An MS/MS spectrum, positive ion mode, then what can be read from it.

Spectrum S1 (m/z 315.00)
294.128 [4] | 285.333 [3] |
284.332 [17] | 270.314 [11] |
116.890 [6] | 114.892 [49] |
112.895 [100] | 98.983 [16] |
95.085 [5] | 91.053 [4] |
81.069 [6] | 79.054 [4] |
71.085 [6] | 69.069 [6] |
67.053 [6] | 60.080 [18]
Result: Reads as inorganic or metal-containing ion. This scan alone may not settle the call. Estimated probability 0.78. Eluted at 12.6 min.

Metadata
Species named by the depositors: Water
Material: river water passive sampler extract
Method: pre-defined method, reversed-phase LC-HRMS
Keywords: Network
Accession: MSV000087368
